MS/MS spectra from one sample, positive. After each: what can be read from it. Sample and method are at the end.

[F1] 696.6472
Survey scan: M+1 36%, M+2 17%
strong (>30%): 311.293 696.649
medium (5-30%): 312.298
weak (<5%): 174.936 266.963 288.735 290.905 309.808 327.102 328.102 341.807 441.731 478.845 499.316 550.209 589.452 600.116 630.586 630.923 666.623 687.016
Ion formula probably C43H86NO5+. It comes off at 600 s. CE 15.
Annotated peaks: 696.649 = C43H86NO5+ precursor; 311.293 = C20H39O2+

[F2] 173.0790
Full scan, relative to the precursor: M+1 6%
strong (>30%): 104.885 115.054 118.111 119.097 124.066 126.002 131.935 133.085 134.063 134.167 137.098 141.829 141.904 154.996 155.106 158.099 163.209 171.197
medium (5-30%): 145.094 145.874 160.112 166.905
Ion formula probably C8H13O4+. The call may need more than this one scan. Much of the strong signal is not assigned to this ion. It comes off at 608 s. CE 15.

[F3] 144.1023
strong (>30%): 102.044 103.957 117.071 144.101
Ion formula probably C7H14NO2+. Much of the strong signal is not assigned to this ion. The spectrum may be mixed. It comes off at 610 s. CE 15.

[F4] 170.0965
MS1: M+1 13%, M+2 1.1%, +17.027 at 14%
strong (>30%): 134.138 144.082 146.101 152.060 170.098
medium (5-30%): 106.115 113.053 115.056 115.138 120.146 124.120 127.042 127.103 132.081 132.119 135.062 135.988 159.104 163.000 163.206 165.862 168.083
Ion formula C12H12N+; adduct and structure open. This scan alone may not settle the call. Much of the strong signal is not assigned to this ion. It comes off at 612 s. CE 15.

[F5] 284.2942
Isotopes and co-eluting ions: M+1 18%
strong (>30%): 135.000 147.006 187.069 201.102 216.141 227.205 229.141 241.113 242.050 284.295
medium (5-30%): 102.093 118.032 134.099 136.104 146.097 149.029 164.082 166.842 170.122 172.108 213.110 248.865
Ion formula probably C18H38NO+. Much of the strong signal is not assigned to this ion. It comes off at 612 s. CE 15.

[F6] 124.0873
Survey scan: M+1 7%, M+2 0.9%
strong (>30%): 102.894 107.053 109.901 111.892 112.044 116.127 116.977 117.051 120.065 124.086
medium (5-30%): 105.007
Ion formula C6H10N3+; adduct and structure open. This scan alone may not settle the call. Much of the strong signal is not assigned to this ion. It comes off at 616 s. CE 15.

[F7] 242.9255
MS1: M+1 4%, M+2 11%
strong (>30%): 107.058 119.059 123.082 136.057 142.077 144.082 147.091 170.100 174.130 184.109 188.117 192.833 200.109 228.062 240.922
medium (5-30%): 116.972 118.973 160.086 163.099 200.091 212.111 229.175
Unknown. It comes off at 618 s. CE 15.

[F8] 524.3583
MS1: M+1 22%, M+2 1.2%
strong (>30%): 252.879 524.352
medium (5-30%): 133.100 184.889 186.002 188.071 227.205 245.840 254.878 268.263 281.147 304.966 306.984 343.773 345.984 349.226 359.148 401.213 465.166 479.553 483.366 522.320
Reads as multiply charged ion. Another ion of the same compound would help confirm this. It comes off at 634 s. CE 15.

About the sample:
Mass spectrometer: Waters SYNAPT G2-S
